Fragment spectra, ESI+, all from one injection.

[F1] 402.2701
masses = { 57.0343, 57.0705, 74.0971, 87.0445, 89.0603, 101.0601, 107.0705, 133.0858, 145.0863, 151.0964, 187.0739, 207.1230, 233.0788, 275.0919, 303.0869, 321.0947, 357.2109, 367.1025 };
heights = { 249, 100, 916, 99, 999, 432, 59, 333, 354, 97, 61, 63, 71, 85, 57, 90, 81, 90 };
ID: Fragments with one fitting formula: 145.0863 C7H13O3+, 107.0705 C4H11O3+, 101.0601 C5H9O2+, 89.0603 C4H9O2+, 87.0445 C4H7O2+, 74.0971 C4H12N+, 57.0705 C4H9+. Eluted at 2.3 min.

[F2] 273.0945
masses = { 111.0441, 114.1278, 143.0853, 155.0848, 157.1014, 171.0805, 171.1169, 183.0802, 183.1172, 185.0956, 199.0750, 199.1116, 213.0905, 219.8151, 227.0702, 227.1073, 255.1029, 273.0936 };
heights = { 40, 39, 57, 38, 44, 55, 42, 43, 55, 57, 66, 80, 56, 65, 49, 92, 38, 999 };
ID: Fragments with one fitting formula: 171.1169 C13H15+, 157.1014 C12H13+, 111.0441 C6H7O2+. Eluted at 2.7 min.

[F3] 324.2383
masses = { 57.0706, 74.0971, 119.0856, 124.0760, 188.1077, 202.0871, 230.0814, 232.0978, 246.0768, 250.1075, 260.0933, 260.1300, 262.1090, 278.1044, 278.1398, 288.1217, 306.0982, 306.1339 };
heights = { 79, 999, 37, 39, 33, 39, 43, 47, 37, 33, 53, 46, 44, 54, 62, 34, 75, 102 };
assignment = ["C4H9+", "C4H12N+", "", "", "", "", "", "", "", "", "", "", "", "", "", "", "", ""]
ID: Ion formula probably C15H34NO6+. Eluted at 3.2 min.

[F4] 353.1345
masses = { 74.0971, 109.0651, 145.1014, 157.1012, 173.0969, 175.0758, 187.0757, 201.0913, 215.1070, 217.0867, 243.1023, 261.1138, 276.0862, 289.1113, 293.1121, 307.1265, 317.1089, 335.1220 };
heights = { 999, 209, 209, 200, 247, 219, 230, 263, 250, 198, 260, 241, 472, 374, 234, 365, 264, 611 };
assignment = ["C4H12N+", "C7H9O+", "C11H13+", "C12H13+", "C12H13O+", "C11H11O2+", "C12H11O2+", "C13H13O2+", "C14H15O2+", "C13H13O3+", "C15H15O3+", "C15H17O4+ (CH4N2O3 lost)", "", "", "", "", "", ""]
ID: Ion formula probably C16H21N2O7+. This scan alone may not settle the call. Eluted at 2.4 min.

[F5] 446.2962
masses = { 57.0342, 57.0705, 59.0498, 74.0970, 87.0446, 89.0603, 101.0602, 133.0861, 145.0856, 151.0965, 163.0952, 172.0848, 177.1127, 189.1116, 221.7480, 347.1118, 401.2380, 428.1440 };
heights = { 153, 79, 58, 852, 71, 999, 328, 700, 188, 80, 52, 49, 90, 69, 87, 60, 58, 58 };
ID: Fragments with one fitting formula: 133.0861 C6H13O3+, 101.0602 C5H9O2+, 89.0603 C4H9O2+, 87.0446 C4H7O2+, 74.0970 C4H12N+, 59.0498 C3H7O+, 57.0705 C4H9+, 57.0342 C3H5O+. Eluted at 2.6 min.

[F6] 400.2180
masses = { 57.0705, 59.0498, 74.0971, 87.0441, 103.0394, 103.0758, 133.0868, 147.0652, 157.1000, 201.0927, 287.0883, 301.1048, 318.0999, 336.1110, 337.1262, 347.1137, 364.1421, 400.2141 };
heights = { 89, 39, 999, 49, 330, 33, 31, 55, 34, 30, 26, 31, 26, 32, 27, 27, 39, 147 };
assignment = ["C4H9+", "", "", "C4H7O2+", "C4H7O3+", "", "", "C6H11O4+", "", "", "", "", "", "", "", "", "", ""]
ID: Ion formula probably C16H34NO10+. The call may need more than this one scan. Eluted at 2.7 min.

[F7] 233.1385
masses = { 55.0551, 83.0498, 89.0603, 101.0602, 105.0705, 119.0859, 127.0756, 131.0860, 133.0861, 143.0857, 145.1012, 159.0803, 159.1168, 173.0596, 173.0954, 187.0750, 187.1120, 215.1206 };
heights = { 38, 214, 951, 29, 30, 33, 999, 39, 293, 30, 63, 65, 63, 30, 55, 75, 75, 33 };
assignment = ["", "C5H7O+", "C4H9O2+", "", "", "", "C7H11O2+", "", "C6H13O3+", "", "", "", "", "", "", "", "", ""]
ID: Likely formula C11H20O5 ([M+H]+, ion C11H21O5+). Eluted at 3.0 min.

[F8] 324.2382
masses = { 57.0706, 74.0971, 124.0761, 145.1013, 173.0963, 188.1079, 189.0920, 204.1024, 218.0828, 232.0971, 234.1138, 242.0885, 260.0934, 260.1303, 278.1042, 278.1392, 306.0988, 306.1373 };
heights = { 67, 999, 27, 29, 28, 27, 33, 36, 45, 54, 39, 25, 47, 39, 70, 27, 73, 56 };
assignment = ["C4H9+", "C4H12N+", "", "", "", "", "", "", "", "", "", "", "", "", "", "", "", ""]
ID: Ion formula probably C15H34NO6+. Eluted at 2.7 min.

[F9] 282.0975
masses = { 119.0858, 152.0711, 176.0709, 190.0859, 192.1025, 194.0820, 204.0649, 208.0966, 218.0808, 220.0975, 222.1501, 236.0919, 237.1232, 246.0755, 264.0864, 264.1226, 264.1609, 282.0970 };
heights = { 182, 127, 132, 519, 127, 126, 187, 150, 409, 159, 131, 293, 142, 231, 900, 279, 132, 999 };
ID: Likely formula C13H15NO6 ([M+H]+, ion C13H16NO6+). Eluted at 2.4 min.

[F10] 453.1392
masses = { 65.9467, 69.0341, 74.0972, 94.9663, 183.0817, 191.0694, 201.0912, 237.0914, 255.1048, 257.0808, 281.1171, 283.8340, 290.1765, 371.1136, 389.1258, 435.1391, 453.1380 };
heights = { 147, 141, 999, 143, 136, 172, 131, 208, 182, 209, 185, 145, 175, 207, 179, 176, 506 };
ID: Fragments with one fitting formula: 74.0972 C4H12N+, 69.0341 C4H5O+. Eluted at 2.4 min.

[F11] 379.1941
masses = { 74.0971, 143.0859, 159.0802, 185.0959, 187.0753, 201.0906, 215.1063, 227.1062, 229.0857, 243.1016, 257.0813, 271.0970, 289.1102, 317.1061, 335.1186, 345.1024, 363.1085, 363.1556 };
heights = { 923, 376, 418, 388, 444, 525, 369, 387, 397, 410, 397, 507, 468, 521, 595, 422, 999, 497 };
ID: Composition C15H32NaO9+; not identified further. This ion alone may not settle the call. Eluted at 2.3 min.

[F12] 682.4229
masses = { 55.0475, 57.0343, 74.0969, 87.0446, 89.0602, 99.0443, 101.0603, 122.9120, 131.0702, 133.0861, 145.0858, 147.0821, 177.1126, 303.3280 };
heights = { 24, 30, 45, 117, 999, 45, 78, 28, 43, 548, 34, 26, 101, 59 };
assignment = ["", "", "", "C4H7O2+", "C4H9O2+", "C5H7O2+", "C5H9O2+", "", "C6H11O3+", "C6H13O3+", "", "", "C8H17O4+", ""]
ID: Likely formula C29H60O16 ([M+NH4]+, ion C29H64NO16+). Eluted at 3.8 min.
Structure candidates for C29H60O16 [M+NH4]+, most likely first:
- OCCOCCOCCOCCOCCOCCOCCOCC(O)COCCOCCOCCOCCOCCOCCO (in silico): 0.09
- COC(O)COCCOCCOCCOCCOCCOCCOCCOCCOCCOCCOCCOCCOCCO: 0.05
- OCCOCCOCCOCCOCCOCCOCC(O)CC(O)COCCOCCOCCOCCOCCOCCO (in silico): 0.03
- other: 0.83

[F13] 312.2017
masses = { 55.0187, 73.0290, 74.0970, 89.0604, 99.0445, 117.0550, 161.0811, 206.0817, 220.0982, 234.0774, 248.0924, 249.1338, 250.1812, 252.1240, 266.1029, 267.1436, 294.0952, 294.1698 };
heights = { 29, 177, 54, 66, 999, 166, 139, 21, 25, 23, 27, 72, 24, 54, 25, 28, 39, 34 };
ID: Ranked ion formulas (unconfirmed): C13H30NO7+ (58% of fragment height). Assuming C13H30NO7+: assigned ions: 249.1338 C11H21O6+, 161.0811 C7H13O4+, 117.0550 C5H9O3+, 99.0445 C5H7O2+, 89.0604 C4H9O2+, 73.0290 C3H5O2+. Eluted at 2.2 min.

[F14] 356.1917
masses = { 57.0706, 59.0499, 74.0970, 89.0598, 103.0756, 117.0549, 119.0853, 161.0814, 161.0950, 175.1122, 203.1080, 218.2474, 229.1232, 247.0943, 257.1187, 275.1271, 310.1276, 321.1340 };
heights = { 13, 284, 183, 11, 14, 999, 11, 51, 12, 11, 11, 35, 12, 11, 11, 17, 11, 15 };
assignment = ["", "C3H7O+", "", "", "", "C5H9O3+", "", "C7H13O4+", "", "", "", "", "", "", "", "", "", ""]
ID: Likely formula C14H26O9 ([M+NH4]+, ion C14H30NO9+). Eluted at 4.0 min.
Structure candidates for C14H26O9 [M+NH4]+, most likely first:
- COC(=O)COCCOCCOCCOCCOCC(=O)OC: 0.23
- COCCOCCOCC(=O)OC(=O)COCCOCCOC: 0.03
- other: 0.74

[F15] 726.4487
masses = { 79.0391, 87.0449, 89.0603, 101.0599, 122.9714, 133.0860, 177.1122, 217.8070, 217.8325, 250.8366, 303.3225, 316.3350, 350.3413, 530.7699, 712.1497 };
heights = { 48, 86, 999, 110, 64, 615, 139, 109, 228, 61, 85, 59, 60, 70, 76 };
assignment = ["C2H7O3+", "C4H7O2+", "C4H9O2+", "C5H9O2+", "", "C6H13O3+", "C8H17O4+", "", "", "", "", "", "", "", ""]
ID: Likely formula C31H64O17 ([M+NH4]+, ion C31H68NO17+). Class: Glycerolipids. Eluted at 4.0 min.
Structure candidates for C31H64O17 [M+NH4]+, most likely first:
- OCCOCCOCCOCCOCCOCCOCCOCC(O)COCCOCCOCCOCCOCCOCCOCCO (in silico): 0.07
- OCCOCCOCCOCCOCCOCCOCCOCCOCC(O)COCCOCCOCCOCCOCCOCCO (in silico): 0.03
- other: 0.90

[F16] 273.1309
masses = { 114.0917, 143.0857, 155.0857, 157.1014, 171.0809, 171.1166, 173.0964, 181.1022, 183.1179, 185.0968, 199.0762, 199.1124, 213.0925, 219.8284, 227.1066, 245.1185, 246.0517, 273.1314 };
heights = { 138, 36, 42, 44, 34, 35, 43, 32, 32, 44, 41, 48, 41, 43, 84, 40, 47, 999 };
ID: Fragments with one fitting formula: 157.1014 C12H13+, 155.0857 C12H11+, 143.0857 C11H11+, 114.0917 C6H12NO+. Eluted at 3.0 min.

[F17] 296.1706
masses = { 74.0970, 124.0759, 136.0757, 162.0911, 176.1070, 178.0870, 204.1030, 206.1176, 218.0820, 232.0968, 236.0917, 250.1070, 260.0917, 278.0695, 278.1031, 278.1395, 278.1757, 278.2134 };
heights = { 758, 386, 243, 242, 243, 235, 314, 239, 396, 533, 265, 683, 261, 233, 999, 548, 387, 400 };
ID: Ion formula probably C12H26NO7+. This scan alone may not settle the call. Eluted at 2.7 min.

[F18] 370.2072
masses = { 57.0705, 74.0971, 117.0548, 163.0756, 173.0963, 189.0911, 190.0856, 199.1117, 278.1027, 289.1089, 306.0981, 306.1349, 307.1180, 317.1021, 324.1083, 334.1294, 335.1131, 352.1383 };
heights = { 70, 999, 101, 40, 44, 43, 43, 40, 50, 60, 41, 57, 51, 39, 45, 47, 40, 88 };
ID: Ranked ion formulas (unconfirmed): C15H32NO9+ (46% of fragment height). Assuming C15H32NO9+: main product ions: 189.0911 C12H13O2+, 173.0963 C12H13O+, 163.0756 C10H11O2+, 117.0548 C5H9O3+, 57.0705 C4H9+. Eluted at 3.1 min.

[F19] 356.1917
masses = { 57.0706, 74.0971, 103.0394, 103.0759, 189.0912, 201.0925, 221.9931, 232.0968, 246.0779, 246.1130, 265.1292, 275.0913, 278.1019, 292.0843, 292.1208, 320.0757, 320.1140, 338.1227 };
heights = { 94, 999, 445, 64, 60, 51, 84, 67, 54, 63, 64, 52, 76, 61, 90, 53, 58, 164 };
assignment = ["C4H9+", "", "C4H7O3+", "C5H11O2+", "C12H13O2+", "", "", "", "", "", "C11H21O7+ (C3H9NO2 lost)", "", "", "", "", "", "", ""]
ID: Ion formula probably C14H30NO9+. The call may need more than this one scan. Eluted at 2.4 min.

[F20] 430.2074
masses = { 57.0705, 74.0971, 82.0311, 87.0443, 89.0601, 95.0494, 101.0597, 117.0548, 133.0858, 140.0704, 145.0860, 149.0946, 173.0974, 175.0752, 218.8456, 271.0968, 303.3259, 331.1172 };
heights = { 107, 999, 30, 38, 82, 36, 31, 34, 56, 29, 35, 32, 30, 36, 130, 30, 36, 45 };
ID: Fragments with one fitting formula: 89.0601 C4H9O2+, 74.0971 C4H12N+, 57.0705 C4H9+. Eluted at 3.0 min.

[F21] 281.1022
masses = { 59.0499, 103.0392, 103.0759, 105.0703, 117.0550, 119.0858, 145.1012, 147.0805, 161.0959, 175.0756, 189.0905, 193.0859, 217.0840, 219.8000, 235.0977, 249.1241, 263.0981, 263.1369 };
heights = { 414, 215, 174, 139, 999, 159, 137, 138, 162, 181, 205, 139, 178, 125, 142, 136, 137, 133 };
assignment = ["C3H7O+", "C4H7O3+", "C5H11O2+", "C8H9+", "C5H9O3+", "C9H11+", "C11H13+", "C10H11O+", "C11H13O+", "C11H11O2+", "", "C11H13O3+ (C3H4O3 lost)", "", "", "C13H15O4+ (CH2O2 lost)", "", "", ""]
ID: Likely formula C14H16O6 ([M+H]+, ion C14H17O6+). Eluted at 2.7 min.

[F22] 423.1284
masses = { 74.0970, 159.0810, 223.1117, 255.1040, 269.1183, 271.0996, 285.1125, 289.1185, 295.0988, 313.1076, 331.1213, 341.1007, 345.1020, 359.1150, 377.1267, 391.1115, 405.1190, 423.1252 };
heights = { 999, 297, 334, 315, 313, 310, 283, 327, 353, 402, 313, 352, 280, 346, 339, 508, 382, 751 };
assignment = ["", "C11H11O+", "C16H15O+", "", "C17H17O3+", "", "C17H17O4+", "", "", "C18H17O5+", "", "", "", "C19H19O7+ (CH2O2 + H2O lost)", "", "", "C20H21O9+ (H2O lost)", "C20H23O10+ (precursor)"]
ID: Ion formula probably C20H23O10+. Eluted at 2.7 min.

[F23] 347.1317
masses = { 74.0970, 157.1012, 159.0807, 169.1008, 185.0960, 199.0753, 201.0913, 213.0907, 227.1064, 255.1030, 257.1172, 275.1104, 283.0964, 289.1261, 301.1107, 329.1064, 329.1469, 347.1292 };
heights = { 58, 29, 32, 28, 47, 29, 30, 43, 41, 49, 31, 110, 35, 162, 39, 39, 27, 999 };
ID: Fragments with one fitting formula: 157.1012 C12H13+, 74.0970 C4H12N+. Eluted at 2.7 min.

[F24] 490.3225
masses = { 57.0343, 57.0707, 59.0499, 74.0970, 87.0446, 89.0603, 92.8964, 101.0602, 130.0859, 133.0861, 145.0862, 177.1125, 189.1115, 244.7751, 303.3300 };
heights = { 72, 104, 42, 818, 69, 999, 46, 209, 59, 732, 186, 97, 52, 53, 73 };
assignment = ["C3H5O+", "C4H9+", "C3H7O+", "", "C4H7O2+", "C4H9O2+", "", "C5H9O2+", "", "C6H13O3+", "C7H13O3+", "C8H17O4+", "", "", ""]
ID: Ion formula probably C21H48NO11+. Eluted at 2.9 min.

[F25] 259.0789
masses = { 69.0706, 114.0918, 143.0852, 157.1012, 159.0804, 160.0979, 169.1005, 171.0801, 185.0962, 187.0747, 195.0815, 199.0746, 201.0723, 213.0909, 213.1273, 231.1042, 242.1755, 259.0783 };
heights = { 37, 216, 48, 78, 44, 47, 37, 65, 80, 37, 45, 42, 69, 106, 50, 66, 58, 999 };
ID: Fragments with one fitting formula: 157.1012 C12H13+, 69.0706 C5H9+. Eluted at 2.2 min.

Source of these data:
Source given for the study: environmental samples
Acquired on: Q Exactive HF
Preparation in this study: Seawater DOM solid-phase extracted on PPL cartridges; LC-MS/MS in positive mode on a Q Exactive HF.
Method: LC-MS/MS positive mode, Q Exactive HF
Material: seawater dissolved organic matter
Setting: incubation experiment E3
Extract: PPL solid-phase extraction
Project: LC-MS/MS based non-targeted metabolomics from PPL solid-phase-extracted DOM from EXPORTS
Tags: DOM, LC-MS/MS
Repository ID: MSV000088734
